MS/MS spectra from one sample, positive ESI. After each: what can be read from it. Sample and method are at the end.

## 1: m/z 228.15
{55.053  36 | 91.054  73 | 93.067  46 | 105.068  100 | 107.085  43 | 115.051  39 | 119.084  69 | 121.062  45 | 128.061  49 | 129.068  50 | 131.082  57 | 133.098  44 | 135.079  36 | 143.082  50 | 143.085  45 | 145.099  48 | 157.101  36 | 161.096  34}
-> No confident formula. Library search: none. Retention 1155 s.

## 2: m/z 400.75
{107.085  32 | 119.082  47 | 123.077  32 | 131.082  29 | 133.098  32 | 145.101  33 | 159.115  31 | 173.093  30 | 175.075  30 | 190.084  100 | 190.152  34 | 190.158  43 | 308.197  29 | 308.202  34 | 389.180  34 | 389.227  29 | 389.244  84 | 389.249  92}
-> No confident formula. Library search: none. Retention 1156 s.

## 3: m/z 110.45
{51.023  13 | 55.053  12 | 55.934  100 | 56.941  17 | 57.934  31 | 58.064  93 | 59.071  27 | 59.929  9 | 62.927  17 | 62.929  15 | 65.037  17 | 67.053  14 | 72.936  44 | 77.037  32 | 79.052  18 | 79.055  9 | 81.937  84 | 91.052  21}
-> No confident formula. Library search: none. Retention 1156 s.

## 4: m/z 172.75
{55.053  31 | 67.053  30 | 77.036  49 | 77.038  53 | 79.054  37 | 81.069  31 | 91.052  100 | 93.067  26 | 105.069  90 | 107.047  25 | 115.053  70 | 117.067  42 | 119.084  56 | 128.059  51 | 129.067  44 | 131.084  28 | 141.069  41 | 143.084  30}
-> No confident formula. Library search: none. Retention 1156 s.

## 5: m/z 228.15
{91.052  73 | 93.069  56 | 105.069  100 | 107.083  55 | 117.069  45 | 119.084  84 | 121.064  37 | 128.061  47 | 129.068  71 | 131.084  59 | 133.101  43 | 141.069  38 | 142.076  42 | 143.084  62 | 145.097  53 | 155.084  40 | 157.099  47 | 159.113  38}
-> No confident formula. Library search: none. Retention 1156 s.

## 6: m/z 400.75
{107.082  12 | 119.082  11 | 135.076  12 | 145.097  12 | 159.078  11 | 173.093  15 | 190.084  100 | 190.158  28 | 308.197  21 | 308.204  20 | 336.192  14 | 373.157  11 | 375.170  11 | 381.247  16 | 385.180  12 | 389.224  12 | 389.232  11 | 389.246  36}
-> Fragments with one fitting formula: 107.082 C3H11N2O2+. No confident formula. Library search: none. Retention 1156 s.

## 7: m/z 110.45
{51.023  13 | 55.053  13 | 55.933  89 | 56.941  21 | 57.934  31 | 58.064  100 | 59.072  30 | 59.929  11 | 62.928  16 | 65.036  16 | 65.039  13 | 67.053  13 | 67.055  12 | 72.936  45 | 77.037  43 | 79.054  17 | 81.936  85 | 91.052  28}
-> No confident formula. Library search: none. Retention 1157 s.

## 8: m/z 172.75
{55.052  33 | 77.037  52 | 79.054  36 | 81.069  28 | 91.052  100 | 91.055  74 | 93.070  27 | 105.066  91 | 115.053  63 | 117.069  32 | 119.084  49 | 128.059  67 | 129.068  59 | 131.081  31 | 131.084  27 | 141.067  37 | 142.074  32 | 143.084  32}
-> No confident formula. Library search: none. Retention 1157 s.

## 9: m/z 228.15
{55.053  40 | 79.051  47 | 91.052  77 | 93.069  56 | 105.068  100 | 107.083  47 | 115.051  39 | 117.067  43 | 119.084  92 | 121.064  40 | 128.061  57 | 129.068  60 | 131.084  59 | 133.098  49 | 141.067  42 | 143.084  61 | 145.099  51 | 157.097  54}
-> No confident formula. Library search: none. Retention 1157 s.

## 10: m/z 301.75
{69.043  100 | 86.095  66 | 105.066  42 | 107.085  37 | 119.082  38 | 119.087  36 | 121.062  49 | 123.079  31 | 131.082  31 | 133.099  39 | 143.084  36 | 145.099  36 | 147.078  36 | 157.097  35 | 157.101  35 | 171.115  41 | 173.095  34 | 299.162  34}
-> No confident formula. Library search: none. Retention 1157 s.

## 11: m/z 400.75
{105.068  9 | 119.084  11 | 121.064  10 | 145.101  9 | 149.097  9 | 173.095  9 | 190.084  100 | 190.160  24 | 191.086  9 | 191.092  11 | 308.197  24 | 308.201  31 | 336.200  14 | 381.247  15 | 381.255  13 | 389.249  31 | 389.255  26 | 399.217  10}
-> No confident formula. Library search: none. Retention 1157 s.

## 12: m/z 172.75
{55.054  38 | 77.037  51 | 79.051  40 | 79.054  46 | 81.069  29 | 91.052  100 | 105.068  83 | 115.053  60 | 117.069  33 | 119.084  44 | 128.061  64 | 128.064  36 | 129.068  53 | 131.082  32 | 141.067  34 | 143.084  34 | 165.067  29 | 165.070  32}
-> No confident formula. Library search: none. Retention 1157 s.

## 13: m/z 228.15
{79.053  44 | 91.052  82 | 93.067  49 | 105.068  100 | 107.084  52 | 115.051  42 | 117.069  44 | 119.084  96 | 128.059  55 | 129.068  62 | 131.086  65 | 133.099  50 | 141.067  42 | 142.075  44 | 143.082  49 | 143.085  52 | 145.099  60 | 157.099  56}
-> No confident formula. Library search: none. Retention 1158 s.

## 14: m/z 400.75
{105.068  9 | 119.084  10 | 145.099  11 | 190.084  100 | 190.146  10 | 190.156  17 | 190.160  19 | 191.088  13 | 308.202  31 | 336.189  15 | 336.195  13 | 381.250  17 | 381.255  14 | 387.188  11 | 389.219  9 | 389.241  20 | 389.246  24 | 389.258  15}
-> No confident formula. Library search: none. Retention 1158 s.

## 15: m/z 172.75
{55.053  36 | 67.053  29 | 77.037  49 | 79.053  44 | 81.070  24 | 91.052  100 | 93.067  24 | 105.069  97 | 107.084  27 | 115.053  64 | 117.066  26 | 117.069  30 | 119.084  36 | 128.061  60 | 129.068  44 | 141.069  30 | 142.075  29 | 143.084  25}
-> No confident formula. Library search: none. Retention 1158 s.

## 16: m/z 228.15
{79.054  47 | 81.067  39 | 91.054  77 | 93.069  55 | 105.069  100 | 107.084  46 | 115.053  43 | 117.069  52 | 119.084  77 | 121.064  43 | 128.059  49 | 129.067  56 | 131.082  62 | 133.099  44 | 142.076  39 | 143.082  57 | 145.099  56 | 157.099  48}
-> No confident formula. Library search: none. Retention 1158 s.

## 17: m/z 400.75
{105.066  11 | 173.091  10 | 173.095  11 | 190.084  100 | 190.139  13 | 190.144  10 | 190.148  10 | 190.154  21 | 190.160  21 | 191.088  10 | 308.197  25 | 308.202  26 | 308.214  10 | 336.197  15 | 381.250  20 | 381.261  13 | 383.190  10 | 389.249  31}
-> No confident formula. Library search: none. Retention 1158 s.

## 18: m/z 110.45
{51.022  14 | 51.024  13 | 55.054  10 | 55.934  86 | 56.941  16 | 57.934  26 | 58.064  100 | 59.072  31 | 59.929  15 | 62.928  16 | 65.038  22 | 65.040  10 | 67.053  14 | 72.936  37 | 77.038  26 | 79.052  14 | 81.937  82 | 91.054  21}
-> No confident formula. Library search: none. Retention 1159 s.

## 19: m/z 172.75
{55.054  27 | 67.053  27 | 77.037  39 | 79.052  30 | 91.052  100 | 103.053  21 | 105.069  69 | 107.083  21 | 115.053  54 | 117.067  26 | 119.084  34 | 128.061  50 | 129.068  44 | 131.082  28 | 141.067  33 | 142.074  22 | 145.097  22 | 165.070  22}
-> No confident formula. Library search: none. Retention 1159 s.

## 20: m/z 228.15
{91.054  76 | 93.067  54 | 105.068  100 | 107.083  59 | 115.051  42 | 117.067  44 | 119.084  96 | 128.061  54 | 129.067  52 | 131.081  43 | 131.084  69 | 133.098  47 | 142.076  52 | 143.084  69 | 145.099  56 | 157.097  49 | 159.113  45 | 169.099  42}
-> No confident formula. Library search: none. Retention 1159 s.

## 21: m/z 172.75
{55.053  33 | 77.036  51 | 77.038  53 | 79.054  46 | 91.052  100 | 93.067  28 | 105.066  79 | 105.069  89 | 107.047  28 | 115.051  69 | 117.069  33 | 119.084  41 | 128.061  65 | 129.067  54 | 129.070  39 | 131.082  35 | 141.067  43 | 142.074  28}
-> No confident formula. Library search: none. Retention 1160 s.

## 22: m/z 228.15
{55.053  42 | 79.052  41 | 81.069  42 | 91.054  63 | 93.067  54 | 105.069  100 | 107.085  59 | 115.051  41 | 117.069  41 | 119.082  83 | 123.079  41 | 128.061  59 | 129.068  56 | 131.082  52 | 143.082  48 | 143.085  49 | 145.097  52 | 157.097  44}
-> No confident formula. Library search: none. Retention 1160 s.

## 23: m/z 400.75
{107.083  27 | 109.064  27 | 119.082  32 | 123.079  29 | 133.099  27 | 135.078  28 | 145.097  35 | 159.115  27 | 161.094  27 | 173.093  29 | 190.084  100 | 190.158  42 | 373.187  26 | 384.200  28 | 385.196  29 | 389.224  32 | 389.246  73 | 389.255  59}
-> No confident formula. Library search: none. Retention 1160 s.

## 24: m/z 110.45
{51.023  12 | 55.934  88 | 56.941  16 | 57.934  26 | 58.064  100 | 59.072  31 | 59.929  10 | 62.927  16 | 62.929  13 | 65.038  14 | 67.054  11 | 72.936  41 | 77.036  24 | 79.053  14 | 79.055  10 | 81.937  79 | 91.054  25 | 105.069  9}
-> No confident formula. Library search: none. Retention 1160 s.

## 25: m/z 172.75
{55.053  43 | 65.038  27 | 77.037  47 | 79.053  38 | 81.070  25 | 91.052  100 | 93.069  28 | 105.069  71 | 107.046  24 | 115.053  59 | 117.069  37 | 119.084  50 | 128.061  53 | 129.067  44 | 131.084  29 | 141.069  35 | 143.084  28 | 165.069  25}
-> No confident formula. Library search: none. Retention 1160 s.

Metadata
Organism listed for the study: Water
Method: in-house method, reversed-phase LC-HRMS
Material: river water passive sampler extract
Tags: Network
